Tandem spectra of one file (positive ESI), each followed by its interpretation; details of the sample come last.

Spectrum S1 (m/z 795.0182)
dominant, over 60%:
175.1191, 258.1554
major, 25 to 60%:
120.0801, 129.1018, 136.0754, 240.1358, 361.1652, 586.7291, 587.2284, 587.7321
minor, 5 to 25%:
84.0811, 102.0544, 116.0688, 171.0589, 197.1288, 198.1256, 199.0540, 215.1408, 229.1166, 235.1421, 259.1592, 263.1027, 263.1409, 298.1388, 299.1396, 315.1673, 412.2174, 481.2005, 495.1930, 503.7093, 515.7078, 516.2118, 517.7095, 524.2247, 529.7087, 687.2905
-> Fragments with one fitting formula: 116.0688 C5H10NO2+, 102.0544 C4H8NO2+, 84.0811 C5H10N+. It comes off at 263 s.

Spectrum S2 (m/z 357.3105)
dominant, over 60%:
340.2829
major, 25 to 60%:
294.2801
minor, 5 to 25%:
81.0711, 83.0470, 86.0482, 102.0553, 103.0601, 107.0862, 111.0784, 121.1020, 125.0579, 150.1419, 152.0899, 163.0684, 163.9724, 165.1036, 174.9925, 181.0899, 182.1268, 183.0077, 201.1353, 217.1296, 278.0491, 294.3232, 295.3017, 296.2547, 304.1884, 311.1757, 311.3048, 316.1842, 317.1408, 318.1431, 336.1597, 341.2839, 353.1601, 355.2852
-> Tentative composition C20H41N2O3+. It comes off at 378 s.

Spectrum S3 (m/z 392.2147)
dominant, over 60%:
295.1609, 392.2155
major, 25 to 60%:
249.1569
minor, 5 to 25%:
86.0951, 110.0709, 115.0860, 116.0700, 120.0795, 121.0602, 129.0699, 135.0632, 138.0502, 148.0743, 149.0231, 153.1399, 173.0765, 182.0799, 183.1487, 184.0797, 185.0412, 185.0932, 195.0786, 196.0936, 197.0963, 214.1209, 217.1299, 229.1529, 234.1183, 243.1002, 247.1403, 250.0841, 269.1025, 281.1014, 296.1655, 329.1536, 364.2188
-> Ion C18H31N3NaO5+, likely [M+Na]+ of C18H31N3O5; structure open. A better scan would help confirm this. Estimated probability 0.93. It comes off at 220 s.
Peaks: 86.0951 C5H12N+; 115.0860 C5H11N2O+; 116.0700 C5H10NO2+; 121.0602 C3H9N2O3+; 129.0699 C10H9+; 149.0231 C8H5O3+; 153.1399 C9H17N2+; 185.0412 C6H10NaO5+; 217.1299 C11H18N2NaO+; 247.1403 C12H20N2NaO2+; 249.1569 C12H22N2NaO2+; 295.1609 C13H24N2NaO4+; 364.2188 C17H31N3NaO4+; 392.2155 precursor

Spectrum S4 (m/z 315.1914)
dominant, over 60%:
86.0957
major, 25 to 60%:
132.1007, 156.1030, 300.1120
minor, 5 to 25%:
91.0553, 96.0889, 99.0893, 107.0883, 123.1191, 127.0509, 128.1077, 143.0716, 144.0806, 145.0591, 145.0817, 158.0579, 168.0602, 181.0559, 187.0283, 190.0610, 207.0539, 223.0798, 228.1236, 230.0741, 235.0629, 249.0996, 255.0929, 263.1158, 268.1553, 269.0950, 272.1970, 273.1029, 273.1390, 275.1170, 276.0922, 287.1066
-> Fragments with one fitting formula: 145.0591 C5H9N2O3+, 86.0957 C5H12N+. Possible markers: 86.0957 (leucine or isoleucine immonium). Tentative formulas, best first: C15H27N2O5+ (score 0.09, explains 47%). It comes off at 274 s.

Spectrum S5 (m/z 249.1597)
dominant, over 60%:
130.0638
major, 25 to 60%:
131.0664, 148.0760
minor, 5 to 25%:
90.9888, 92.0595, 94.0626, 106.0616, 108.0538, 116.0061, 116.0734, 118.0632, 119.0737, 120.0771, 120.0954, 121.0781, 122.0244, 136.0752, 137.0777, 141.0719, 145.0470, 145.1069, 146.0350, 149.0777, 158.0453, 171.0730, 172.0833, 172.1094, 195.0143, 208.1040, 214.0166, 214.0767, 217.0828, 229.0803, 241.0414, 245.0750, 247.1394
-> Tentative composition C14H21N2O2+. Some main peaks are unassigned, so the spectrum may be mixed. It comes off at 253 s.

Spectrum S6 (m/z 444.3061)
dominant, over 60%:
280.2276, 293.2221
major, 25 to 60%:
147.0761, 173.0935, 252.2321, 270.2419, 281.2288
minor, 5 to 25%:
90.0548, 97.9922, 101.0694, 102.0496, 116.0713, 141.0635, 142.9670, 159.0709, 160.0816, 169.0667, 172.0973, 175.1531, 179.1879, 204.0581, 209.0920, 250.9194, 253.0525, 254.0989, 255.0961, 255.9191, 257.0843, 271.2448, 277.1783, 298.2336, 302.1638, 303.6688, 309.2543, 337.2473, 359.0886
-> Ion C22H42N3O6+, likely [M+H]+ of C22H41N3O6; structure open. A better scan would help confirm this. Estimated probability 0.89. It comes off at 362 s.
Peaks: 90.0548 C3H8NO2+; 101.0694 C4H9N2O+; 116.0713 C5H10NO2+; 147.0761 C5H11N2O3+; 169.0667 C12H9O+; 172.0973 C8H14NO3+; 173.0935 C7H13N2O3+; 209.0920 C10H13N2O3+; 252.2321 C16H30NO+; 270.2419 C16H32NO2+; 277.1783 C12H25N2O5+; 280.2276 C17H30NO2+; 293.2221 C17H29N2O2+; 309.2543 C18H33N2O2+; 337.2473 C19H33N2O3+

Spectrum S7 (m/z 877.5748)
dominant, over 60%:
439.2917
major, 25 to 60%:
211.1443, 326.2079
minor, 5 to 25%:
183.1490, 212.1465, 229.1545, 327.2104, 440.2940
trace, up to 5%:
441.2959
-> Tentative composition C44H77N8O10+. Estimated probability 0.87. It comes off at 198 s.
Peaks: 183.1490 C10H19N2O+; 211.1443 C11H19N2O2+

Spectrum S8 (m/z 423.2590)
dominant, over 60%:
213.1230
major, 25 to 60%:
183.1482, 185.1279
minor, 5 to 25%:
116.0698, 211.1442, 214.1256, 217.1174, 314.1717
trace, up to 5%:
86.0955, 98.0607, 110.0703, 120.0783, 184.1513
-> Ion C21H35N4O5+, likely [M+H]+ of C21H34N4O5; structure open. A better scan would help confirm this. Estimated probability 0.93. It comes off at 153 s.
Structure candidates for C21H34N4O5 [M+H]+, most likely first: CCC(C)C(NC(=O)C1CCCN1)C(=O)N1CCCC1C(=O)N1CCCC1C(=O)O (in silico): 7%; CC(C)CC(NC(=O)C1CCCN1)C(=O)N1CCCC1C(=O)N1CCCC1C(=O)O (in silico): 4%; none of these: 89%
Peaks: 86.0955 C5H12N+; 98.0607 C5H8NO+; 116.0698 C5H10NO2+; 183.1482 C10H19N2O+; 185.1279 C9H17N2O2+; 211.1442 C11H19N2O2+; 213.1230 C10H17N2O3+; 217.1174 C9H17N2O4+

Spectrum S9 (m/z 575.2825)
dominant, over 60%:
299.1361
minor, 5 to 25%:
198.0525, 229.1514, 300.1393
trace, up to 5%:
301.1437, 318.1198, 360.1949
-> Tentative composition C30H40N4NaO6+. This ion alone may not settle the call. Estimated probability 0.75. It comes off at 253 s.
Peaks: 229.1514 C9H22N2NaO3+

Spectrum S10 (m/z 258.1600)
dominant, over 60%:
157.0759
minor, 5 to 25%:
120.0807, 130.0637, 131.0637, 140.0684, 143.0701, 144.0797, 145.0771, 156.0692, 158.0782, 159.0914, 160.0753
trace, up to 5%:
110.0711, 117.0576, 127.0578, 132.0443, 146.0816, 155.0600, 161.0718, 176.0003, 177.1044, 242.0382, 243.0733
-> Tentative composition C15H20N3O+. Estimated probability 0.58. It comes off at 237 s.
Peaks: 120.0807 C8H10N+; 130.0637 C9H8N+; 144.0797 C10H10N+; 145.0771 C9H9N2+; 157.0759 C10H9N2+; 159.0914 C10H11N2+; 160.0753 C10H10NO+; 161.0718 C9H9N2O+

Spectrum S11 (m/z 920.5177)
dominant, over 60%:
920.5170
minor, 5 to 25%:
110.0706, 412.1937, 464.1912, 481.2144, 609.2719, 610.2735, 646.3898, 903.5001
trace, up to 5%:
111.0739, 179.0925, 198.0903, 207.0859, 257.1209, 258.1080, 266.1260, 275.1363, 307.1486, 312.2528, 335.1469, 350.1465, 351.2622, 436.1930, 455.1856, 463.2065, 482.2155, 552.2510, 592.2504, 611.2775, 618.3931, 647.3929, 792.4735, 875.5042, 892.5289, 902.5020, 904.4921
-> Losses from the precursor: H2O to 902.5020, CO to 892.5289, CH3NO to 875.5042. It comes off at 318 s.

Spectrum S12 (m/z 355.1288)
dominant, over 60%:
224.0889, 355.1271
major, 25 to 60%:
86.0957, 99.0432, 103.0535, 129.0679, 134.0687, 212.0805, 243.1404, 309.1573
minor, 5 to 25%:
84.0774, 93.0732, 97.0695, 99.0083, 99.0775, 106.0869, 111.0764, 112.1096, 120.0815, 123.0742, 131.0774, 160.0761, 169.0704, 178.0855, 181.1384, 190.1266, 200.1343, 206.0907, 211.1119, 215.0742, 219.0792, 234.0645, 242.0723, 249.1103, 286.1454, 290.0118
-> Ion C14H24N2NaO5S+, likely [M+Na]+ of C14H24N2O5S; structure open. This ion alone may not settle the call. Estimated probability 0.90. It comes off at 248 s.
Peaks: 86.0957 C5H12N+; 99.0083 C4H3O3+; 106.0869 C4H12NO2+; 111.0764 C5H12NaO+; 120.0815 C8H10N+; 160.0761 C10H10NO+; 190.1266 C9H20NOS+; 215.0742 C10H15O3S+; 224.0889 C9H15NNaO4+; 286.1454 C14H24NO3S+; 355.1271 precursor

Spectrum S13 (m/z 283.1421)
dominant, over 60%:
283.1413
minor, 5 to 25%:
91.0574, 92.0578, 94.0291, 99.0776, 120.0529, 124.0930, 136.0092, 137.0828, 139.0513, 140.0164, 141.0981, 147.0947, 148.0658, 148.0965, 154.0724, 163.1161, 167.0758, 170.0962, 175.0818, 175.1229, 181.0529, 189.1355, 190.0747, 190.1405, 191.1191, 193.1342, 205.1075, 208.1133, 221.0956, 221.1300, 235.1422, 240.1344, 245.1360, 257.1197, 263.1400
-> Tentative composition C15H20N2NaO2+. This ion alone may not settle the call. It comes off at 245 s.

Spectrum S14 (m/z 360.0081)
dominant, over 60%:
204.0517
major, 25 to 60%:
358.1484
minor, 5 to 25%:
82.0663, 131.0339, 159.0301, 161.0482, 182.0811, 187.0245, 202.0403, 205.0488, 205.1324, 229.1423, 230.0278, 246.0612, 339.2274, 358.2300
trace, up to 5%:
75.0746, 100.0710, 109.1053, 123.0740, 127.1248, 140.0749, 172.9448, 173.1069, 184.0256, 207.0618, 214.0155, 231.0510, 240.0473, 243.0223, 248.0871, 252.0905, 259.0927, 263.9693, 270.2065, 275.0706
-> [M+H]+ of C14H10BrN5O2, probably N#CC1=C(N)Nc2[nH]c(=O)[nH]c(=O)c2C1c1ccc(Br)cc1. Estimated probability 0.71. It comes off at 325 s.
Structure candidates for C14H10BrN5O2 [M+H]+, most likely first: N#CC1=C(N)Nc2[nH]c(=O)[nH]c(=O)c2C1c1ccc(Br)cc1: 71%; none of these: 29%
Peaks: 204.0517 C8H6N5O2+; 252.0905 C13H10N5O+

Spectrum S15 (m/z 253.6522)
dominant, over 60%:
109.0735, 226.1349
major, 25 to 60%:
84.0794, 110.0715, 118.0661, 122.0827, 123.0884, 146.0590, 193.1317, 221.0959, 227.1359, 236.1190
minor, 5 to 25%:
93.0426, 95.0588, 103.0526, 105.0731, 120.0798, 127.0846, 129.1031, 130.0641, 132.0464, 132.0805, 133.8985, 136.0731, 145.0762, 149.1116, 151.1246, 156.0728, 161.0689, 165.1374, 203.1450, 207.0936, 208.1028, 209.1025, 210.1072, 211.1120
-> No annotation. It comes off at 168 s.

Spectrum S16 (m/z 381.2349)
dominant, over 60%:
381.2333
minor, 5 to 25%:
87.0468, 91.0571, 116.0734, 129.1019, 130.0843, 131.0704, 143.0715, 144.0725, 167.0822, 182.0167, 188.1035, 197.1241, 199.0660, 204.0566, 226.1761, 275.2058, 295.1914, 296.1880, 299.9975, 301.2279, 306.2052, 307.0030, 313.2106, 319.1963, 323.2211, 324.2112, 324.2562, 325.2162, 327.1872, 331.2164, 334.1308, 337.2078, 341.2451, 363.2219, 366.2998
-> Ion C18H34N2NaO5+, likely [M+Na]+ of C18H34N2O5; structure open. This ion alone may not settle the call. Estimated probability 0.72. It comes off at 345 s.
Peaks: 129.1019 C6H13N2O+; 131.0704 C6H11O3+; 143.0715 C7H11O3+; 188.1035 C10H15NNaO+; 197.1241 C8H18N2NaO2+; 226.1761 C11H25NNaO2+; 296.1880 C16H26NO4+; 301.2279 C17H30N2NaO+; 306.2052 C16H29NNaO3+; 319.1963 C16H28N2NaO3+; 323.2211 C17H32NaO4+; 324.2112 C16H31NNaO4+; 325.2162 C17H29N2O4+; 327.1872 C14H28N2NaO5+; 337.2078 C16H30N2NaO4+; 363.2219 C18H32N2NaO4+; 381.2333 precursor

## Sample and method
Source given for the study: environmental samples
Mass spectrometer: maXis
Preparation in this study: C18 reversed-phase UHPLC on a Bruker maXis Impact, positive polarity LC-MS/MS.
Material: bacterial isolate
Setting: cave
Data set: Cave Bacteria Metabolic Profiling
